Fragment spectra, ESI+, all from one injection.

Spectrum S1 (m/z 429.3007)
105.0698; 17 (C8H9+)
109.1010; 24 (C8H13+)
121.1026; 23
123.0802; 37 (C8H11O+)
131.0847; 27 (C10H11+)
133.1000; 22
135.0786; 29
145.1020; 21 (C11H13+)
147.1166; 21 (C11H15+)
151.0741; 38
155.0869; 30
157.1002; 17 (C12H13+)
159.1162; 23 (C12H15+)
161.1321; 22 (C12H17+)
165.0897; 31
169.1020; 25 (C13H13+)
171.1173; 21 (C13H15+)
173.0953; 61 (C12H13O+)
173.1329; 21 (C13H17+)
175.1120; 21 (C12H15O+)
183.1164; 37 (C14H15+)
185.1336; 17
195.1174; 27 (C15H15+)
197.1319; 38 (C15H17+)
209.1290; 25
210.1399; 61 (C16H18+•)
211.1466; 28
223.1489; 21 (C17H19+)
227.1406; 19
267.1770; 15
268.1801; 19
353.2469; 91 (C24H33O2+ (loss of C3H8O2))
393.2775; 51 (C27H37O2+ (loss of 2 H2O))
411.2858; 100
412.2911; 45
427.2047; 21
Call: Ion formula C27H41O4+; adduct and structure open. Observed at 6.4 min.

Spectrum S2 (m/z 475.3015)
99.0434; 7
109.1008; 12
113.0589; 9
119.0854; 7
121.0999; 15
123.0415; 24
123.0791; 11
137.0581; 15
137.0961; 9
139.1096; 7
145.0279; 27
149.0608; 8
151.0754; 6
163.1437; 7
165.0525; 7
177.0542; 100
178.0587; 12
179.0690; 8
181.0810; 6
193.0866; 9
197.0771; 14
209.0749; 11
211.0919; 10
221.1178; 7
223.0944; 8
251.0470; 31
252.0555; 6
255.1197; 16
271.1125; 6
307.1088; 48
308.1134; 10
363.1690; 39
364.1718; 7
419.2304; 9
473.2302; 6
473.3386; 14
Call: Small ions: 163.1437 C7H19N2O2+, 137.0961 C9H13O+, 119.0854 C9H11+, 109.1008 C8H13+. No confident formula. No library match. Observed at 7.8 min.

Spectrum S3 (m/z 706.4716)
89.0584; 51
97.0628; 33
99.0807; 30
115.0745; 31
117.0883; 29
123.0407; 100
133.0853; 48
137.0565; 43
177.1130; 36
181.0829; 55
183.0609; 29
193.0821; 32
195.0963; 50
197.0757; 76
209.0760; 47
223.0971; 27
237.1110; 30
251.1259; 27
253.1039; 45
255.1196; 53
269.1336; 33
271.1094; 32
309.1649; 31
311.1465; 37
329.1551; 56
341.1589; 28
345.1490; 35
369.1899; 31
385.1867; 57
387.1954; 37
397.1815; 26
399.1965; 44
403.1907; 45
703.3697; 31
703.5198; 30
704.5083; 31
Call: Small ions: 99.0807 C6H11O+. No confident formula. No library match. Observed at 8.9 min.

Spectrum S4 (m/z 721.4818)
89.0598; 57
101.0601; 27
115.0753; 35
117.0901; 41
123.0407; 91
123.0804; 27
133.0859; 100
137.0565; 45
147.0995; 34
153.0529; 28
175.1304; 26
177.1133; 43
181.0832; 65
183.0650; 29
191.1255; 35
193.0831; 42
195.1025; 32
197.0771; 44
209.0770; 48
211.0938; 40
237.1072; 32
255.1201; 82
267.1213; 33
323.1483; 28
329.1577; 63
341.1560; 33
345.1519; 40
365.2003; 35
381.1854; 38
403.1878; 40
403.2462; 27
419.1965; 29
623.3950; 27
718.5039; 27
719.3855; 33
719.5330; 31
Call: Small ions: 133.0859 C6H13O3+, 123.0804 C8H11O+, 101.0601 C5H9O2+, 89.0598 C4H9O2+. No confident formula. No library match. Observed at 8.9 min.

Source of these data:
Source: Mus musculus
Mass spectrometer: maXis
Preparation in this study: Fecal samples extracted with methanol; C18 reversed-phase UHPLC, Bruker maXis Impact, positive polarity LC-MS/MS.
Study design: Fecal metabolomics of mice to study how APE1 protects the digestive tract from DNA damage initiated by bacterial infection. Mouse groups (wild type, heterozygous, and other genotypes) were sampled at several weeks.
Material: feces
Extract: methanol
Method: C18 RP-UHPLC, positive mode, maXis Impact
Title: SEED Mouse Fecal
MassIVE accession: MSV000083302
